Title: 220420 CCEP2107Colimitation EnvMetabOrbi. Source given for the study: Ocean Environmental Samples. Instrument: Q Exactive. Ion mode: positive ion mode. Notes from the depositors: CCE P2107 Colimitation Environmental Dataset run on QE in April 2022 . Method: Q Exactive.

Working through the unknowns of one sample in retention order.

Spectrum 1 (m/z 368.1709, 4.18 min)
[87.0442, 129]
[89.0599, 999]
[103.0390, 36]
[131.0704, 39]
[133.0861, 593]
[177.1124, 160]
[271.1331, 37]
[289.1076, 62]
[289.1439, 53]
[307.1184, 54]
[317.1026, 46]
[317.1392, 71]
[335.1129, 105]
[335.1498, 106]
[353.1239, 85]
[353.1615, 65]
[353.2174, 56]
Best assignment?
Likely formula C18H22O7 ([M+NH4]+, ion C18H26NO7+).
Peak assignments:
307.1184: C16H19O6+ (loss of C2H7NO)
289.1439: C17H21O4+ (loss of CH5NO3)
289.1076: C16H17O5+ (loss of C2H9NO2)
177.1124: C8H17O4+
133.0861: C6H13O3+
89.0599: C4H9O2+
87.0442: C4H7O2+

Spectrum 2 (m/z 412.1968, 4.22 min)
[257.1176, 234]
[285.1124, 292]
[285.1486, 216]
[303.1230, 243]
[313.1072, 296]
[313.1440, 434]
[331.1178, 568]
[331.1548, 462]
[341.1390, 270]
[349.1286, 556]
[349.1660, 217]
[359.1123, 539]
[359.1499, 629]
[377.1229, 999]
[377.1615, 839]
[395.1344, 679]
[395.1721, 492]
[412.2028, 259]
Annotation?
Likely formula C20H26O8 ([M+NH4]+, ion C20H30NO8+).
Peak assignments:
359.1499: C20H23O6+ (loss of 2 H2O + NH3)
349.1660: C19H25O6+ (loss of CH5NO2)
349.1286: C18H21O7+ (loss of C2H9NO)
341.1390: C20H21O5+ (loss of H9NO3)
331.1548: C19H23O5+ (loss of CH7NO3)
331.1178: C18H19O6+ (loss of C2H11NO2)
313.1440: C19H21O4+ (loss of CH9NO4)
313.1072: C18H17O5+ (loss of C2H13NO3)
303.1230: C17H19O5+
285.1486: C18H21O3+
285.1124: C17H17O4+

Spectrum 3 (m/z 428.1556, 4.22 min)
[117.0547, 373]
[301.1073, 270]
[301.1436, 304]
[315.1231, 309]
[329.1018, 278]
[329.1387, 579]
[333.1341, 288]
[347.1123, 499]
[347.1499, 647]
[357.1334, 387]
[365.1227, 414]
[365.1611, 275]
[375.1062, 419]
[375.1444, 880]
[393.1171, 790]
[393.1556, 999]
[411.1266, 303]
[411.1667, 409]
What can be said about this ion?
Likely formula C19H22O10 ([M+NH4]+, ion C19H26NO10+).
Peak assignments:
365.1227: C18H21O8+ (loss of CH5NO2)
347.1123: C18H19O7+ (loss of CH7NO3)
333.1341: C18H21O6+ (loss of CH5NO4)
329.1018: C18H17O6+ (loss of CH9NO4)
315.1231: C18H19O5+
301.1436: C18H21O4+
301.1073: C17H17O5+
117.0547: C5H9O3+
